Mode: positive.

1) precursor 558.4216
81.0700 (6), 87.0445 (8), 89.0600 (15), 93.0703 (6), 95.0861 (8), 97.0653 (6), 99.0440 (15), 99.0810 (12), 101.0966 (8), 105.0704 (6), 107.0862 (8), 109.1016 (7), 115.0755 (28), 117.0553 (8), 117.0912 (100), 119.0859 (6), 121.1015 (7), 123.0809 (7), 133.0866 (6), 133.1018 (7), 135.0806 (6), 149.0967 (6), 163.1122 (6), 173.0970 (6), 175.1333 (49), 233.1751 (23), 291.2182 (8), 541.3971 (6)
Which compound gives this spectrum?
[M+NH4]+ of C27H56O10, probably PPG (9), CC(O)COC(C)COC(C)COC(C)COC(C)COC(C)COC(C)COC(C)COC(C)CO. RT 8.8 min.
Peaks: 233.1751 C12H25O4+; 175.1333 C9H19O3+; 173.0970 C12H13O+; 163.1122 C11H15O+; 149.0967 C10H13O+; 135.0806 C9H11O+; 133.1018 C10H13+; 133.0866 C6H13O3+; 123.0809 C8H11O+; 121.1015 C9H13+; 119.0859 C9H11+; 117.0912 C6H13O2+; 117.0553 C5H9O3+; 115.0755 C6H11O2+; 109.1016 C8H13+; 107.0862 C8H11+; 105.0704 C8H9+; 101.0966 C6H13O+; 99.0810 C6H11O+; 99.0440 C5H7O2+; 97.0653 C6H9O+; 95.0861 C7H11+; 93.0703 C7H9+; 89.0600 C4H9O2+ (*COC(C)CO); 87.0445 C4H7O2+; 81.0700 C6H9+
Chance of each structure for C27H56O10 [M+NH4]+: 79% PPG (9), CC(O)COC(C)COC(C)COC(C)COC(C)COC(C)COC(C)COC(C)COC(C)CO; 21% something else

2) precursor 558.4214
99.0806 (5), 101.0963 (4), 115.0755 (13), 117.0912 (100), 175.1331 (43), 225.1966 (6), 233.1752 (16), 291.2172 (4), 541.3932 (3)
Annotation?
[M+NH4]+ of C27H56O10; best candidate, uncertain: PPG (9), CC(O)COC(C)COC(C)COC(C)COC(C)COC(C)COC(C)COC(C)COC(C)CO. RT 8.6 min.
Peaks: 291.2172 C15H31O5+; 233.1752 C12H25O4+; 175.1331 C9H19O3+; 117.0912 C6H13O2+; 115.0755 C6H11O2+; 101.0963 C6H13O+; 99.0806 C6H11O+
Chance of each structure for C27H56O10 [M+NH4]+: 67% PPG (9), CC(O)COC(C)COC(C)COC(C)COC(C)COC(C)COC(C)COC(C)COC(C)CO; 33% something else

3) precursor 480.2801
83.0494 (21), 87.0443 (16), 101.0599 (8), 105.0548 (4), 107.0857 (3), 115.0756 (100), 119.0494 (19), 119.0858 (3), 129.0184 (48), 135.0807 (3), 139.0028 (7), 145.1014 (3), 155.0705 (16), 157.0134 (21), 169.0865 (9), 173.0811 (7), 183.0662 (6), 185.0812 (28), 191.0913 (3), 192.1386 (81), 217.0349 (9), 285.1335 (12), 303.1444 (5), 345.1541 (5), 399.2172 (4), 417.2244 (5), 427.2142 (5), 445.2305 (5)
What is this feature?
Best ion formula, uncertain: C22H42NO10+. This scan alone may not settle the call. RT 8.0 min.
Peaks: 303.1444 C14H23O7+; 217.0349 C8H9O7+; 192.1386 C12H18NO+; 185.0812 C9H13O4+; 183.0662 C9H11O4+; 173.0811 C8H13O4+; 169.0865 C9H13O3+; 157.0134 C6H5O5+; 155.0705 C8H11O3+; 129.0184 C5H5O4+; 119.0494 C8H7O+; 115.0756 C6H11O2+; 101.0599 C5H9O2+; 87.0443 C4H7O2+; 83.0494 C5H7O+

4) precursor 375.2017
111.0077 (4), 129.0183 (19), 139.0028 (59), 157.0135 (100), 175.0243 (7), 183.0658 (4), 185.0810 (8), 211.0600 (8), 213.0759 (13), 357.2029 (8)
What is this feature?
Likely formula C18H30O8 ([M+H]+, ion C18H31O8+). Class: Carboxylic acids and derivatives. RT 8.0 min.
Peaks: 213.0759 C10H13O5+; 185.0810 C9H13O4+; 183.0658 C9H11O4+; 175.0243 C6H7O6+; 157.0135 C6H5O5+; 129.0183 C5H5O4+; 111.0077 C5H3O3+

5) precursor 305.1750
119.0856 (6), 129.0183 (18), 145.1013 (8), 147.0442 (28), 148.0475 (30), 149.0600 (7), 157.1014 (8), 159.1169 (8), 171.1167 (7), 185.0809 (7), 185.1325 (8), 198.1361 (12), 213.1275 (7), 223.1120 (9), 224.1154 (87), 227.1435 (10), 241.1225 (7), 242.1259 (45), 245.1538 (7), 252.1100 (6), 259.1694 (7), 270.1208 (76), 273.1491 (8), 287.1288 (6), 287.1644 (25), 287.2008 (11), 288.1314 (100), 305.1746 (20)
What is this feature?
Composition C18H25O4+; not identified further. This scan alone may not settle the call. Much of the strong signal is not assigned to this ion. RT 7.7 min.

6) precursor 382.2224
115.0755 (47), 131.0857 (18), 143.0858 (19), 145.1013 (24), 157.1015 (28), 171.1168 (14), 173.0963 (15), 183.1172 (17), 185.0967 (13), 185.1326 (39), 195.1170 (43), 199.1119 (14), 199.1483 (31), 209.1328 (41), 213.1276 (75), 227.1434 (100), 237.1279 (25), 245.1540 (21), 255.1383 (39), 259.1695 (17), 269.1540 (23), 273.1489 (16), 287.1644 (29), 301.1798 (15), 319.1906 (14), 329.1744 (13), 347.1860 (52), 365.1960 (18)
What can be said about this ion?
Likely formula C20H28O6 ([M+NH4]+, ion C20H32NO6+). RT 8.0 min.
Peaks: 365.1960 C20H29O6+ (loss of NH3); 347.1860 C20H27O5+ (loss of H2O + NH3); 329.1744 C20H25O4+ (loss of 2 H2O + NH3); 319.1906 C19H27O4+ (loss of CH5NO2); 301.1798 C19H25O3+ (loss of CH7NO3); 287.1644 C18H23O3+ (loss of C2H9NO3); 273.1489 C17H21O3+; 269.1540 C18H21O2+; 259.1695 C17H23O2+; 255.1383 C17H19O2+; 245.1540 C16H21O2+; 237.1279 C17H17O+; 209.1328 C16H17+; 199.1483 C15H19+; 199.1119 C14H15O+; 195.1170 C15H15+; 185.1326 C14H17+; 185.0967 C13H13O+; 183.1172 C14H15+; 173.0963 C12H13O+; 171.1168 C13H15+; 157.1015 C12H13+; 145.1013 C11H13+; 143.0858 C11H11+; 131.0857 C10H11+; 115.0755 C6H11O2+

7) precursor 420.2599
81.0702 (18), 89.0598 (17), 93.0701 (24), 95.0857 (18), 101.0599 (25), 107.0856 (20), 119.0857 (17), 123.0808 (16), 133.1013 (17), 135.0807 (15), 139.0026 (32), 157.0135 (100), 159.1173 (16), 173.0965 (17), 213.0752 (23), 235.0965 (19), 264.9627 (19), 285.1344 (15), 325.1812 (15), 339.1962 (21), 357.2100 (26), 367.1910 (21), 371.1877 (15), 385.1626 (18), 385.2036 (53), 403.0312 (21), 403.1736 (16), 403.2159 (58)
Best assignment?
Best ion formula, uncertain: C20H38NO8+. Another ion of the same compound would help confirm this. RT 8.5 min.
Peaks: 213.0752 C10H13O5+; 173.0965 C12H13O+; 159.1173 C12H15+; 157.0135 C6H5O5+; 135.0807 C9H11O+; 133.1013 C10H13+; 123.0808 C8H11O+; 119.0857 C9H11+; 107.0856 C8H11+; 101.0599 C5H9O2+; 95.0857 C7H11+; 93.0701 C7H9+; 89.0598 C4H9O2+; 81.0702 C6H9+

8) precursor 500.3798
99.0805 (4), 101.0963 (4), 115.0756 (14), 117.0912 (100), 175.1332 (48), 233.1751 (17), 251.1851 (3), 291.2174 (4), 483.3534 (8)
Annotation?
[M+NH4]+ of C24H50O9, probably PPG (8), CC(O)COC(C)COC(C)COC(C)COC(C)COC(C)COC(C)COC(C)CO. RT 7.8 min.
Peaks: 483.3534 C24H51O9+ (loss of NH3); 233.1751 C12H25O4+; 175.1332 C9H19O3+; 117.0912 C6H13O2+; 115.0756 C6H11O2+; 99.0805 C6H11O+
Chance of each structure for C24H50O9 [M+NH4]+: 77% PPG (8), CC(O)COC(C)COC(C)COC(C)COC(C)COC(C)COC(C)COC(C)CO; 5% OCCCOCCCOCCCOCCCOCCCOCCCOCCCOCCCO; 4% CC(O)COC(C)COC(C)COC(C)COCC(C)OCC(C)OCC(C)OCC(C)O; 14% something else

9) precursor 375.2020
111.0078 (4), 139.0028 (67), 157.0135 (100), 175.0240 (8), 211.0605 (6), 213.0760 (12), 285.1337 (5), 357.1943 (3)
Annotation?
Likely formula C18H30O8 ([M+H]+, ion C18H31O8+). RT 8.5 min.
Peaks: 285.1337 C14H21O6+ (loss of C4H10O2); 213.0760 C10H13O5+; 175.0240 C6H7O6+; 157.0135 C6H5O5+; 111.0078 C5H3O3+

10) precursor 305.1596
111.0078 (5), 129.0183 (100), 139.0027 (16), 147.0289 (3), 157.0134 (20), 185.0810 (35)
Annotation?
Tentatively 5-butoxy-3-butoxycarbonyl-3-hydroxy-5-oxopentanoic acid, CCCCOC(=O)CC(O)(CC(=O)O)C(=O)OCCCC or a related isomer (C14H24O7, [M+H]+). RT 8.7 min.
Peaks: 185.0810 C9H13O4+; 157.0134 C6H5O5+; 129.0183 C5H5O4+; 111.0078 C5H3O3+
Chance of each structure for C14H24O7 [M+H]+: 31% 5-butoxy-3-butoxycarbonyl-3-hydroxy-5-oxopentanoic acid, CCCCOC(=O)CC(O)(CC(=O)O)C(=O)OCCCC; 22% 1,3-Dibutyl citrate, CCCCOC(=O)CC(O)(CC(=O)OCCCC)C(=O)O; 3% CCCCOC(=O)CC(O)(CC(=O)OCC)C(=O)OCC; 44% something else

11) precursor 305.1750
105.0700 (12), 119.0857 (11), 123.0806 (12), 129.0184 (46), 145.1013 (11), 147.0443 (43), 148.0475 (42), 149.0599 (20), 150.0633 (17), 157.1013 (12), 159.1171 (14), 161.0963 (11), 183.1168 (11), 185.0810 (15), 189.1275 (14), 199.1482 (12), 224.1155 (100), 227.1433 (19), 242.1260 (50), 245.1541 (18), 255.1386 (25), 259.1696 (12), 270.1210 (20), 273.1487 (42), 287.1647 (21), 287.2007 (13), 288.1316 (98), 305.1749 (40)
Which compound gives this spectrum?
Composition C18H25O4+; not identified further. RT 8.4 min.
Peaks: 305.1749 C18H25O4+ (precursor); 287.1647 C18H23O3+ (loss of H2O); 273.1487 C17H21O3+ (loss of CH4O); 259.1696 C17H23O2+ (loss of CH2O2); 255.1386 C17H19O2+ (loss of CH6O2); 245.1541 C16H21O2+ (loss of C2H4O2); 227.1433 C16H19O+ (loss of C2H6O3); 199.1482 C15H19+; 189.1275 C13H17O+; 185.0810 C9H13O4+; 183.1168 C14H15+; 161.0963 C11H13O+; 159.1171 C12H15+; 157.1013 C12H13+; 149.0599 C9H9O2+; 147.0443 C9H7O2+; 145.1013 C11H13+; 129.0184 C5H5O4+; 123.0806 C8H11O+; 119.0857 C9H11+; 105.0700 C8H9+

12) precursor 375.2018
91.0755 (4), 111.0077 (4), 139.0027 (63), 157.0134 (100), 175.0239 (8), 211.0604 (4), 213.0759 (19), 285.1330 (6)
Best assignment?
Likely formula C18H30O8 ([M+H]+, ion C18H31O8+). Class: Carboxylic acids and derivatives. RT 8.2 min.
Peaks: 285.1330 C14H21O6+ (loss of C4H10O2); 213.0759 C10H13O5+; 175.0239 C6H7O6+; 157.0134 C6H5O5+; 111.0077 C5H3O3+

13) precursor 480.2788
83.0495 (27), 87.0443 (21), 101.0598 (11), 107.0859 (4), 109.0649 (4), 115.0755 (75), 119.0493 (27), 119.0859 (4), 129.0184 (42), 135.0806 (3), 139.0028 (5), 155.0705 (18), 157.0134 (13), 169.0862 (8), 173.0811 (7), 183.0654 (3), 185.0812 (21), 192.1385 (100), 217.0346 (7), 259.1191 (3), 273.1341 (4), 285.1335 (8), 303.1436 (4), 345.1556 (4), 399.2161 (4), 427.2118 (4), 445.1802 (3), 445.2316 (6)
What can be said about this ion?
Best ion formula, uncertain: C22H42NO10+. This scan alone may not settle the call. RT 8.0 min.
Peaks: 303.1436 C14H23O7+; 217.0346 C8H9O7+; 192.1385 C12H18NO+; 185.0812 C9H13O4+; 173.0811 C8H13O4+; 169.0862 C9H13O3+; 157.0134 C6H5O5+; 155.0705 C8H11O3+; 129.0184 C5H5O4+; 119.0493 C8H7O+; 115.0755 C6H11O2+; 101.0598 C5H9O2+; 87.0443 C4H7O2+; 83.0495 C5H7O+

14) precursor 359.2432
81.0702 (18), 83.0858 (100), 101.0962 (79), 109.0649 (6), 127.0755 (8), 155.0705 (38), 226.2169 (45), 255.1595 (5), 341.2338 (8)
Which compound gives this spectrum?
Likely formula C19H34O6 ([M+H]+, ion C19H35O6+). RT 8.8 min.
Peaks: 341.2338 C19H33O5+ (loss of H2O); 255.1595 C14H23O4+; 155.0705 C8H11O3+; 127.0755 C7H11O2+; 109.0649 C7H9O+; 101.0962 C6H13O+; 83.0858 C6H11+; 81.0702 C6H9+

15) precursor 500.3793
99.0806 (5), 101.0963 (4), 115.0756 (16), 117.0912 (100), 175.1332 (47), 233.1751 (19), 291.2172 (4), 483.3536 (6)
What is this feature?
[M+NH4]+ of C24H50O9, probably PPG (8), CC(O)COC(C)COC(C)COC(C)COC(C)COC(C)COC(C)COC(C)CO. Class: Organooxygen compounds. RT 7.9 min.
Peaks: 483.3536 C24H51O9+ (loss of NH3); 233.1751 C12H25O4+; 175.1332 C9H19O3+; 117.0912 C6H13O2+; 115.0756 C6H11O2+; 101.0963 C6H13O+; 99.0806 C6H11O+
Chance of each structure for C24H50O9 [M+NH4]+: 77% PPG (8), CC(O)COC(C)COC(C)COC(C)COC(C)COC(C)COC(C)COC(C)CO; 5% OCCCOCCCOCCCOCCCOCCCOCCCOCCCOCCCO; 4% CC(O)COC(C)COC(C)COC(C)COCC(C)OCC(C)OCC(C)OCC(C)O; 14% something else

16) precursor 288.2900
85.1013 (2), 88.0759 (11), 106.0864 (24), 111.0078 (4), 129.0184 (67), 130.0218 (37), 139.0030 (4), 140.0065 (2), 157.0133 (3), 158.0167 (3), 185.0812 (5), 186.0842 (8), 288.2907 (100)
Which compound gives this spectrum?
Composition C17H38NO2+; not identified further. RT 8.7 min.

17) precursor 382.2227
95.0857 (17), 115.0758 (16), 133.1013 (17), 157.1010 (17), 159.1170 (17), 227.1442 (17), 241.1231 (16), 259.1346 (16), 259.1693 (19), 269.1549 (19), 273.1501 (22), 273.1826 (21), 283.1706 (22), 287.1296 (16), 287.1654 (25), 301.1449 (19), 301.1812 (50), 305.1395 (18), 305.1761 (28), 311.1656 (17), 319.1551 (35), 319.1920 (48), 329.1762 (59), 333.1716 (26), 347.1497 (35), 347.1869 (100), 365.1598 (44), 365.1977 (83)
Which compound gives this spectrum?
Likely formula C20H28O6 ([M+NH4]+, ion C20H32NO6+). RT 7.8 min.

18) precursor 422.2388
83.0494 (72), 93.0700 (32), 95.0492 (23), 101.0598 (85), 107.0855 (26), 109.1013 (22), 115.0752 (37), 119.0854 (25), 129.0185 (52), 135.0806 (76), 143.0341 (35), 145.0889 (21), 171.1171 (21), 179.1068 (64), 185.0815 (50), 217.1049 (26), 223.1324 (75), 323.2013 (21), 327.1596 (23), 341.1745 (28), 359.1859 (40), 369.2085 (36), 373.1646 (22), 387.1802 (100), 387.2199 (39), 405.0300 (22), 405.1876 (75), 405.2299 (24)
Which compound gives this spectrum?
Best ion formula, uncertain: C19H36NO9+. RT 8.4 min.
Peaks: 223.1324 C13H19O3+; 185.0815 C9H13O4+; 179.1068 C11H15O2+; 171.1171 C13H15+; 143.0341 C6H7O4+; 135.0806 C9H11O+; 129.0185 C5H5O4+; 119.0854 C9H11+; 115.0752 C6H11O2+; 109.1013 C8H13+; 107.0855 C8H11+; 101.0598 C5H9O2+; 95.0492 C6H7O+; 93.0700 C7H9+; 83.0494 C5H7O+

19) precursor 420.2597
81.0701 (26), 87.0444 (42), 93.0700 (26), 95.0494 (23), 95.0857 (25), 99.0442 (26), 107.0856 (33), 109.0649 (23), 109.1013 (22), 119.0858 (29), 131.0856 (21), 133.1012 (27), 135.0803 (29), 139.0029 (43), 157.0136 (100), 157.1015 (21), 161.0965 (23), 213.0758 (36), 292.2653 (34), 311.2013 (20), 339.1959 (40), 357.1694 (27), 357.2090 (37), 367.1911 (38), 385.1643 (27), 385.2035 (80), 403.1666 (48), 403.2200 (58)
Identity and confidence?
Best ion formula, uncertain: C20H38NO8+. Another ion of the same compound would help confirm this. RT 8.2 min.
Peaks: 213.0758 C10H13O5+; 161.0965 C11H13O+; 157.1015 C12H13+; 157.0136 C6H5O5+; 135.0803 C9H11O+; 133.1012 C10H13+; 131.0856 C10H11+; 119.0858 C9H11+; 109.1013 C8H13+; 109.0649 C7H9O+; 107.0856 C8H11+; 99.0442 C5H7O2+; 95.0857 C7H11+; 95.0494 C6H7O+; 93.0700 C7H9+; 87.0444 C4H7O2+; 81.0701 C6H9+

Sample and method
Source given for the study: environmental samples
MS platform: Q Exactive
Study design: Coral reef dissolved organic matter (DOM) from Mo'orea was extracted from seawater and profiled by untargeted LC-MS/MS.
Material: seawater DOM (PPL extract)
Setting: coral reef, Mo'orea
Method: Q Exactive LC-MS/MS, PPL extract
Data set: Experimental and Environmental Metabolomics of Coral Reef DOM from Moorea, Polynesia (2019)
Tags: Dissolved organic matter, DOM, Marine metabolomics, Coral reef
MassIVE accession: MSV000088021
